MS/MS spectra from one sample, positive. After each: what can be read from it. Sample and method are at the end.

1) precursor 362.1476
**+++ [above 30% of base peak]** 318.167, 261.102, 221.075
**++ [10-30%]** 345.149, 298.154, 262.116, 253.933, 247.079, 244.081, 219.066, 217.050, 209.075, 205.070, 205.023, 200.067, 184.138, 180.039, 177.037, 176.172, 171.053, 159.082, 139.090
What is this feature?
Tentatively Levofloxacin, CC1COc2c(N3CCN(C)CC3)c(F)cc3c(=O)c(C(=O)O)cn1c23 (C18H20FN3O4, [M+H]+). Likely class: Quinolines and derivatives. (p = 0.58). Retention time: 3.1 min.
Peaks:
  221.075 = C16H10F+ (loss of C2H11N3O4)
  219.066 = C12H11O4+ (loss of C6H10FN3)
  217.050 = C12H9O4+ (loss of C6H12FN3)
  209.075 = C15H10F+ (loss of C3H11N3O4)
  205.023 = C9H5N2O4+ (loss of C9H16FN)
  200.067 = C7H10N3O4+ (loss of C11H11F)
  139.090 = C9H12F+
Structure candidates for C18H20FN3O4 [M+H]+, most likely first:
  Levofloxacin, CC1COc2c(N3CCN(C)CC3)c(F)cc3c(=O)c(C(=O)O)cn1c23 (58%)
  COc1c(N2CCNCC2)c(F)cc2c(=O)c(C(=O)O)cn(C3CC3)c12 (4%)
  something else (38%)

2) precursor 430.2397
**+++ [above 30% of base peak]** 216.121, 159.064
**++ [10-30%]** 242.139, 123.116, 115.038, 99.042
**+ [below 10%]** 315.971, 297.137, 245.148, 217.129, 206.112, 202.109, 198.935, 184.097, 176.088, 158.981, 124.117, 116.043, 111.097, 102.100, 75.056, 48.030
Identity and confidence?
Likely COC(=O)CCC(=O)OCCN1C(C)(C)CC(OC(=O)CCC(=O)OC)CC1(C)C (C21H35NO8, [M+H]+). (p = 0.75). Retention time: 3.4 min.
Peaks:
  242.139 = C12H20NO4+ (loss of C9H16O4)
  216.121 = C10H18NO4+
  202.109 = C9H16NO4+
  184.097 = C9H14NO3+
  159.064 = C7H11O4+ (*CCOC(=O)CCC(=O)OC)
  123.116 = C9H15+
  115.038 = C5H7O3+ (*C(=O)CCC(=O)OC)
  99.042 = C5H7O2+
Structure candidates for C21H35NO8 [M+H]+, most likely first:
  COC(=O)CCC(=O)OCCN1C(C)(C)CC(OC(=O)CCC(=O)OC)CC1(C)C (75%)
  something else (25%)

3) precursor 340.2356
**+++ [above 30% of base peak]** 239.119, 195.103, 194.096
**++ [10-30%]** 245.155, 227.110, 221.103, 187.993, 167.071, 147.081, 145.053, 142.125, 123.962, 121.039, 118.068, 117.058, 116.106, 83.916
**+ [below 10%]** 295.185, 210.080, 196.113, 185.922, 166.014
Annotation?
Tentatively disopyramide, CC(C)N(CCC(C(N)=O)(c1ccccc1)c1ccccn1)C(C)C (C21H29N3O, [M+H]+). Likely class: Pyridines and derivatives. (p = 0.58). Retention time: 3.4 min.
Peaks:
  239.119 = C15H15N2O+ (loss of C6H15N)
  196.113 = C14H14N+ (loss of C7H16N2O)
  194.096 = C14H12N+ (loss of C7H18N2O)
  147.081 = C10H11O+ (loss of C11H19N3)
  121.039 = C6H5N2O+
  116.106 = C6H14NO+
Structure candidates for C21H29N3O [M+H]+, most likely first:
  disopyramide, CC(C)N(CCC(C(N)=O)(c1ccccc1)c1ccccn1)C(C)C (58%)
  4-(dipropylamino)-2-phenyl-2-pyridin-2-ylbutanamide, CCCN(CCC)CCC(C(N)=O)(c1ccccc1)c1ccccn1 (11%)
  something else (31%)

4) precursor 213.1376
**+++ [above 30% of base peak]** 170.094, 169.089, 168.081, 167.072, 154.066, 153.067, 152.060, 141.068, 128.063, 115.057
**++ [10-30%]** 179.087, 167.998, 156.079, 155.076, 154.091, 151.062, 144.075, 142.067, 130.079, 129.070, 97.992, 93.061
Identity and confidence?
Likely 1-(1-Naphthyl)piperazine, c1ccc2c(N3CCNCC3)cccc2c1 (C14H16N2, [M+H]+). (p = 0.79). Retention time: 3.6 min.
Peaks:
  170.094 = C12H12N+ (loss of C2H5N)
  168.081 = C12H10N+ (loss of C2H7N)
  156.079 = C11H10N+ (loss of C3H7N)
  154.066 = C11H8N+ (loss of C3H9N)
  141.068 = C11H9+ (loss of C3H8N2)
  129.070 = C10H9+ (*c1cccc2ccccc12)
Structure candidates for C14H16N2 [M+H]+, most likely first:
  1-(1-Naphthyl)piperazine, c1ccc2c(N3CCNCC3)cccc2c1 (79%)
  1-(2-Naphthyl)piperazine, c1ccc2cc(N3CCNCC3)ccc2c1 (3%)
  something else (18%)

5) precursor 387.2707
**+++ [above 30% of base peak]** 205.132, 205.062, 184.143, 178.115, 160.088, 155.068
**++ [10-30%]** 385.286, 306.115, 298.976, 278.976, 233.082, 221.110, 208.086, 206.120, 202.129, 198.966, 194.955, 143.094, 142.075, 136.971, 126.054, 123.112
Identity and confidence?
Ion formula probably C20H36N4NaO2+. A better scan would help confirm this. (p = 0.72). Retention time: 3.7 min.
Peaks:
  202.129 = C10H17N3Na+ (loss of C10H19NO2)
  160.088 = C9H10N3+

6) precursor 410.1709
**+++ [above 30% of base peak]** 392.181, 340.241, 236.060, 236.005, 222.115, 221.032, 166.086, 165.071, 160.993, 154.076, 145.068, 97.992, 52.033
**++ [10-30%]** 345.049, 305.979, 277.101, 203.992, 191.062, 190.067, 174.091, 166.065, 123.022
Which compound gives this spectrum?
Tentatively Trifluperidol, O=C(CCCN1CCC(O)(c2cccc(C(F)(F)F)c2)CC1)c1ccc(F)cc1 (C22H23F4NO2, [M+H]+). Retention time: 4.2 min.

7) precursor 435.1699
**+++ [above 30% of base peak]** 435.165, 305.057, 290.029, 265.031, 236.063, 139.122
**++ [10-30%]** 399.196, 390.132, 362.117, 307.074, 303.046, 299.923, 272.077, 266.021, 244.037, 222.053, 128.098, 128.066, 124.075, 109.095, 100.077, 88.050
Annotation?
Tentatively Flupenthixol, OCCN1CCN(CCC=C2c3ccccc3Sc3ccc(C(F)(F)F)cc32)CC1 (C23H25F3N2OS, [M+H]+). Likely class: Benzothiazines. (p = 0.61). Retention time: 4.4 min.
Peaks:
  362.117 = C20H19F3NS+ (loss of C3H7NO)
  303.046 = C17H10F3S+ (loss of C6H16N2O)
  266.021 = C13H7F3NS+ (loss of C10H19NO)
  265.031 = C14H8F3S+ (loss of C9H18N2O)
  139.122 = C8H15N2+
  128.066 = C4H9F3N+
  124.075 = C7H10NO+
  100.077 = C5H10NO+
Structure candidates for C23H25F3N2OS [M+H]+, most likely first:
  Flupenthixol, OCCN1CCN(CCC=C2c3ccccc3Sc3ccc(C(F)(F)F)cc32)CC1 (61%)
  something else (39%)

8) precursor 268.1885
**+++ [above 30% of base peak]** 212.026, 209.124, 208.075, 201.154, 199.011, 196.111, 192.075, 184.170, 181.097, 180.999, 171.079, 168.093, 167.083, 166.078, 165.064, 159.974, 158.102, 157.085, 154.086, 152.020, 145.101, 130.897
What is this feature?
Ion formula probably C15H26NO3+. A better scan would help confirm this. Much of the strong signal is not assigned to this ion. Retention time: 4.6 min.

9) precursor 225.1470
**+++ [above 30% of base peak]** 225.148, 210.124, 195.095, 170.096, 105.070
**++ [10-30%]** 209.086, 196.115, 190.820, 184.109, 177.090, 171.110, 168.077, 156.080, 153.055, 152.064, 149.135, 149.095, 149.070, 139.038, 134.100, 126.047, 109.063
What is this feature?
Ion formula probably C13H21O3+. A better scan would help confirm this. Much of the strong signal is not assigned to this ion. Retention time: 4.7 min.

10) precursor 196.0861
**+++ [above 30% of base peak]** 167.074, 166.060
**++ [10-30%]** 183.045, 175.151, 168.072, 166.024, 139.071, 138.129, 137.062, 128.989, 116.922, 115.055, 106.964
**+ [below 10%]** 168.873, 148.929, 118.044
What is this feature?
Ion formula probably C12H10N3+. A better scan would help confirm this. Much of the strong signal is not assigned to this ion. Retention time: 4.8 min.

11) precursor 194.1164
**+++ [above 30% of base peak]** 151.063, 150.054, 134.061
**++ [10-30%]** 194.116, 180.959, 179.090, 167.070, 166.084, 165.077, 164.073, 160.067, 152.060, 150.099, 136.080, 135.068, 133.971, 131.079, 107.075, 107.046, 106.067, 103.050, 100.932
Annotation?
Tentatively Ethyl 4-(dimethylamino)benzoate, CCOC(=O)c1ccc(N(C)C)cc1 or a related isomer (C11H15NO2, [M+H]+). Retention time: 5.1 min.

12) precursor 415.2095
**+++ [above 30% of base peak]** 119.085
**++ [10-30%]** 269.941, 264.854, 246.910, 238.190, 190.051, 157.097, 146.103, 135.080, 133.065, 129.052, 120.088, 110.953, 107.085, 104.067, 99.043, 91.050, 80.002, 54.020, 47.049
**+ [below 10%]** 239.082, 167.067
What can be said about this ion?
Ion formula probably C24H31O6+. (p = 0.83). Retention time: 5.2 min.
Peaks:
  135.080 = C9H11O+
  133.065 = C9H9O+
  129.052 = C6H9O3+
  119.085 = C9H11+
  107.085 = C8H11+
  99.043 = C5H7O2+
  47.049 = C2H7O+

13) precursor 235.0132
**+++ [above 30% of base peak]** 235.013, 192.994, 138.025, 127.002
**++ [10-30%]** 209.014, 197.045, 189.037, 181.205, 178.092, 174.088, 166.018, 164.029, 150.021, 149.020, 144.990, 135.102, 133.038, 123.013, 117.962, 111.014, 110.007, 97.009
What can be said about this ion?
Tentatively Riluzole, Nc1nc2ccc(OC(F)(F)F)cc2s1 (C8H5F3N2OS, [M+H]+). Retention time: 5.2 min.

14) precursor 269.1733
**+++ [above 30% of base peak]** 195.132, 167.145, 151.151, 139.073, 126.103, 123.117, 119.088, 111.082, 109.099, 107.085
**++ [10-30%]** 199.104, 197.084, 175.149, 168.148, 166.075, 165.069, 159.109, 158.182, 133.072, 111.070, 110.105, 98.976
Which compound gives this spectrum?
Ion formula probably C15H25O4+. A better scan would help confirm this. Much of the strong signal is not assigned to this ion. Retention time: 5.3 min.

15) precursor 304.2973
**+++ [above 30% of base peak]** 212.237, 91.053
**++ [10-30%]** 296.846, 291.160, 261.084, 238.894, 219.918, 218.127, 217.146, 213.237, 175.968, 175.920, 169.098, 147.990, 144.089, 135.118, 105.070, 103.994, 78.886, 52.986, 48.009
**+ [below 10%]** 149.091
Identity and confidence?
Ion formula probably C21H38N+. Much of the strong signal is not assigned to this ion. Retention time: 5.4 min.

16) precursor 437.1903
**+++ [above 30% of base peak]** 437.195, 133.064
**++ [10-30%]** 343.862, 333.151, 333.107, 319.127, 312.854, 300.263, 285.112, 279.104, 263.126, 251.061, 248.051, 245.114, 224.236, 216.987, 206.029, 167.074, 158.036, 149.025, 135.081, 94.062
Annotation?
Ion formula probably C24H30NaO6+. This ion alone may not settle the call. Retention time: 5.5 min.

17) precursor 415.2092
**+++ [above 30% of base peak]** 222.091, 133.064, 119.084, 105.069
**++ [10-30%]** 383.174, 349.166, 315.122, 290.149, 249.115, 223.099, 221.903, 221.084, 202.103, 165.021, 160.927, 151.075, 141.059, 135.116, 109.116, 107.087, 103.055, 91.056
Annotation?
Ion formula probably C24H31O6+. A better scan would help confirm this. (p = 0.74). Retention time: 5.6 min.
Peaks:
  349.166 = C19H25O6+ (loss of C5H6)
  315.122 = C18H19O5+ (loss of C6H12O)
  151.075 = C9H11O2+
  135.116 = C10H15+
  133.064 = C9H9O+
  119.084 = C9H11+
  107.087 = C8H11+
  105.069 = C8H9+
  103.055 = C8H7+

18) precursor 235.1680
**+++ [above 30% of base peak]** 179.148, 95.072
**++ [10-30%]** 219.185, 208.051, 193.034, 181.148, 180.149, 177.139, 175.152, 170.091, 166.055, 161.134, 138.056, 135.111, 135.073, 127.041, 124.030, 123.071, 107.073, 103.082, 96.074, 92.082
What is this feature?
Ion formula probably C15H23O2+. A better scan would help confirm this. Much of the strong signal is not assigned to this ion. Retention time: 5.8 min.

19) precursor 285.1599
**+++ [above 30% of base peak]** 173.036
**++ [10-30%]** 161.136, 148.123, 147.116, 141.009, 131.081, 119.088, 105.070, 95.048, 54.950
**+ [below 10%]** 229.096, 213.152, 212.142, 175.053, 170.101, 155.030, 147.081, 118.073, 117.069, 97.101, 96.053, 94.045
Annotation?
C15H26O3P+; most likely C15H25O3P as [M+H]+. No structure assigned. Likely class: Benzene and substituted derivatives. A better scan would help confirm this. (p = 0.89). Retention time: 5.9 min.
Peaks:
  229.096 = C11H18O3P+ (loss of C4H8)
  175.053 = C7H12O3P+ (loss of C8H14)
  173.036 = C7H10O3P+ (loss of C8H16)
  147.116 = C11H15+ (loss of C4H11O3P)
  117.069 = C9H9+ (loss of C6H17O3P)
  105.070 = C8H9+ (loss of C7H17O3P)
  97.101 = C7H13+ (loss of C8H13O3P)

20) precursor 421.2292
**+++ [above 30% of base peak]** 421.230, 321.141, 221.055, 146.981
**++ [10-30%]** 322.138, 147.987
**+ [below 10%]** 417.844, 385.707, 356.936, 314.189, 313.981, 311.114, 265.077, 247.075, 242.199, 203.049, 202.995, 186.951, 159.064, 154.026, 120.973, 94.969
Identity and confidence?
Tentatively Tri(butoxyethyl)phosphate, CCCCOCCOP(=O)(OCCOCCCC)OCCOCCCC (C18H39O7P, [M+Na]+). Likely class: Organic phosphoric acids and derivatives. (p = 0.58). Retention time: 5.9 min.
Peaks:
  421.230 = precursor
  321.141 = C12H27NaO6P+ (loss of C6H12O)
  146.981 = C2H5NaO4P+
Structure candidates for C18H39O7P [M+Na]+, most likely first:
  Tri(butoxyethyl)phosphate, CCCCOCCOP(=O)(OCCOCCCC)OCCOCCCC (62%)
  something else (38%)

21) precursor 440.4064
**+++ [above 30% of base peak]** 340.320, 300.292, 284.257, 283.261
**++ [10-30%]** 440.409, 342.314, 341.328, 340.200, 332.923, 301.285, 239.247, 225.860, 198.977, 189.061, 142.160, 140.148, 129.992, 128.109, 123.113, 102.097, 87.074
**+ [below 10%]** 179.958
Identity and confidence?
C27H54NO3+; most likely C27H53NO3 as [M+H]+. No structure assigned. Likely class: Fatty Acyls. A better scan would help confirm this. (p = 0.88). Retention time: 6.0 min.
Peaks:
  440.409 = precursor
  342.314 = C24H40N+ (loss of C3H14O3)
  340.320 = C21H42NO2+ (loss of C6H12O)
  300.292 = C18H38NO2+ (loss of C9H16O)
  284.257 = C17H34NO2+ (loss of C10H20O)
  283.261 = C18H35O2+ (loss of C9H19NO)
  142.160 = C9H20N+
Structure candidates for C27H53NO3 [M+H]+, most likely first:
  CCCCCCCCCCCCCCCC(=O)OCCN1C(C)(C)CC(O)CC1(C)C (in silico) (19%)
  something else (81%)

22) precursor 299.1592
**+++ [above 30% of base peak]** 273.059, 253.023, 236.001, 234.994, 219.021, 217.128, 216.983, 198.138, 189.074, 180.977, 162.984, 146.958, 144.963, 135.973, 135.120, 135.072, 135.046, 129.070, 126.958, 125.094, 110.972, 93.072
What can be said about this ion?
Ion formula probably C17H24NaO3+. This ion alone may not settle the call. Much of the strong signal is not assigned to this ion. Retention time: 6.0 min.

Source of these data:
Mass spectrometer: maXis
Extract: methanol
Run type: standard
Dose: 10 µM
Data set: NIH Pharmacologically Active Library
